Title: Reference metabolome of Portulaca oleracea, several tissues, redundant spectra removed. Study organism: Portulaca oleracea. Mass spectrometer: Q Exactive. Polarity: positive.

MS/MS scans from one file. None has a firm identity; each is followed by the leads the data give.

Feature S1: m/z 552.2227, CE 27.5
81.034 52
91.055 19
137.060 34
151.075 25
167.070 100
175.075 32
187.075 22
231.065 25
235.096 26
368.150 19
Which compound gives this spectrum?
Small ions: 91.055 C7H7+. Possible markers: 91.055 (benzyl or tropylium).

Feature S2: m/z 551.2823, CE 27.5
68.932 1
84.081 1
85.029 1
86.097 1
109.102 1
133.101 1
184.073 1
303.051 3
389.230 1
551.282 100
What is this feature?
Mass differences fit C6H10O5 to 389.230. Small ions: 133.101 C10H13+, 109.102 C8H13+.

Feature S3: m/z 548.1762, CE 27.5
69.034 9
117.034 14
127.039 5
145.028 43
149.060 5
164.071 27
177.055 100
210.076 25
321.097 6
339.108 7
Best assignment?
[M+H]+ of C26H29NO12; a weak lead is COC(=O)C1Cc2cc(O)c(OC3OC(CO)C(O)C(O)C3O)cc2N1C(=O)C=Cc1ccc(O)c(OC)c1 or something close to it. (p = 0.50).
Peak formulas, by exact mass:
  69.034 C4H5O+
  117.034 C8H5O+
  127.039 C6H7O3+
  145.028 C9H5O2+
  149.060 C9H9O2+
  164.071 C9H10NO2+
  177.055 C10H9O3+
  210.076 C10H12NO4+
  321.097 C16H17O7+
  339.108 C16H19O8+

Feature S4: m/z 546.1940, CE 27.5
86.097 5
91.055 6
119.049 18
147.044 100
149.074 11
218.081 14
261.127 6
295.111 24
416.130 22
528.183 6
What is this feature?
C23H36N3O8S2+; most likely C23H35N3O8S2 as [M+H]+. No structure assigned. (p = 0.80).
Peak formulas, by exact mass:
  86.097 C5H12N+
  91.055 C7H7+
  119.049 C8H7O+
  147.044 C9H7O2+
  149.074 C5H13N2OS+
  218.081 C12H12NO3+
  295.111 C14H19N2O3S+
  416.130 C17H26N3O5S2+
  528.183 C23H34N3O7S2+
Possible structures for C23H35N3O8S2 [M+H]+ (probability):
  CC(C)(CO)C(O)C(=O)NCCC(=O)NCCSC(=O)CC(SCC(N)C(=O)O)c1ccc(O)cc1 (in silico): 0.13
  other: 0.87

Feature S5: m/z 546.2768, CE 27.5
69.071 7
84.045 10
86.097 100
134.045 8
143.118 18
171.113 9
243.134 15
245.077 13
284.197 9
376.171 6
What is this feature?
Best ion formula, uncertain: C23H40N5O10+. (p = 0.70).
Peak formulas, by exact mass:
  69.071 C5H9+
  84.045 C4H6NO+
  86.097 C5H12N+
  134.045 C4H8NO4+
  143.118 C7H15N2O+
  171.113 C8H15N2O2+
  243.134 C11H19N2O4+
  245.077 C9H13N2O6+
  284.197 C14H26N3O3+
  376.171 C15H26N3O8+

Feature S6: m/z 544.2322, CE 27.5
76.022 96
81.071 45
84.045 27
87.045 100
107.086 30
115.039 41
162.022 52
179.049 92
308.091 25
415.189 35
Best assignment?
C24H38N3O9S+; most likely C24H37N3O9S as [M+H]+. No structure assigned. (p = 0.81).
Peak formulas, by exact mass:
  76.022 C2H6NS+
  81.071 C6H9+
  84.045 C4H6NO+
  87.045 C4H7O2+
  107.086 C8H11+
  115.039 C5H7O3+
  162.022 C5H8NO3S+
  308.091 C10H18N3O6S+
  415.189 C19H31N2O6S+

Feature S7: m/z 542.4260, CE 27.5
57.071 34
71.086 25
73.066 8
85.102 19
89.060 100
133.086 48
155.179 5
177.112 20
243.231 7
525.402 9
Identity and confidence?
[M+NH4]+ of C27H56O9; a weak lead is CCCCCCCCCCCOCCOCCOCCOCCOCCOCCOCCOCCO or something close to it. (p = 0.59).
Peak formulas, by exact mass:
  57.071 C4H9+
  71.086 C5H11+
  73.066 C4H9O+
  85.102 C6H13+
  89.060 C4H9O2+
  133.086 C6H13O3+
  155.179 C11H23+
  177.112 C8H17O4+
  243.231 C15H31O2+
  525.402 C27H57O9+
Possible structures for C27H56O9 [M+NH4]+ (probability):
  CCCCCCCCCCCOCCOCCOCCOCCOCCOCCOCCOCCO: 0.59
  other: 0.41

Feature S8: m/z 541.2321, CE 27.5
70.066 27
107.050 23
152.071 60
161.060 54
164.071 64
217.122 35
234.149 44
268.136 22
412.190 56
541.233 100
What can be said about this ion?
Mass differences fit C5H7NO3 to 412.190. Small ions: 152.071 C8H10NO2+, 107.050 C7H7O+.

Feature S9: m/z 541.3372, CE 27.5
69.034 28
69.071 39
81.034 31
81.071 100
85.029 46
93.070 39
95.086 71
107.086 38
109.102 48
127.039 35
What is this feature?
Small ions: 127.039 C6H7O3+, 109.102 C8H13+, 107.086 C8H11+, 95.086 C7H11+, 93.070 C7H9+.

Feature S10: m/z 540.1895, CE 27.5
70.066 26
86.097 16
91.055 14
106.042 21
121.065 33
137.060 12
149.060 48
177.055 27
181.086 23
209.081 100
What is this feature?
Small ions: 121.065 C8H9O+, 91.055 C7H7+, 86.097 C5H12N+. Possible markers: 86.097 (leucine or isoleucine immonium).

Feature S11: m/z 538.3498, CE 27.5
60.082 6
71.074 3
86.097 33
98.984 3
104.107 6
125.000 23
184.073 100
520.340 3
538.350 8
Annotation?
C26H53NO8P+; most likely C26H52NO8P as [M+H]+. No structure assigned. Class: Glycerophospholipids. (p = 0.75).
Peak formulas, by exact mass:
  60.082 C3H10N+
  86.097 C5H12N+
  104.107 C5H14NO+
  125.000 C2H6O4P+
  184.073 C5H15NO4P+
  538.350 C26H53NO8P+ (precursor)

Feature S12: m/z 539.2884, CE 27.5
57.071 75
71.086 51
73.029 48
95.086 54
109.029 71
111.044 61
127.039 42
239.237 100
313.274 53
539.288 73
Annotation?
Small ions: 127.039 C6H7O3+, 111.044 C6H7O2+, 109.029 C6H5O2+, 95.086 C7H11+.

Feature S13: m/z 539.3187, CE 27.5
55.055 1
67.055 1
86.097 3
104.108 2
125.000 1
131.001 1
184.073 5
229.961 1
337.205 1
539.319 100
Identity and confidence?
Small ions: 104.108 C5H14NO+. Possible markers: 104.108 (choline).

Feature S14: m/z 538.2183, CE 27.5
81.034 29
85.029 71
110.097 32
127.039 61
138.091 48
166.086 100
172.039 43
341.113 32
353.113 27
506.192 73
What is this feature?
C28H32N3O8+; most likely C28H31N3O8 as [M+H]+. No structure assigned. (p = 0.89).
Peak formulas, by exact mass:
  81.034 C5H5O+
  85.029 C4H5O2+
  110.097 C7H12N+
  127.039 C6H7O3+
  138.091 C8H12NO+
  166.086 C9H12NO2+
  172.039 C10H6NO2+
  341.113 C18H17N2O5+
  353.113 C19H17N2O5+
  506.192 C27H28N3O7+

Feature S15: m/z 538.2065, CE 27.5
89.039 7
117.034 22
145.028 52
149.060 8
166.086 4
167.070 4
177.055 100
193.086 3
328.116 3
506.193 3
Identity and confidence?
Best ion formula, uncertain: C29H32NO9+. (p = 0.81).
Peak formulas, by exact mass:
  89.039 C7H5+
  117.034 C8H5O+
  145.028 C9H5O2+
  149.060 C9H9O2+
  166.086 C9H12NO2+
  177.055 C10H9O3+
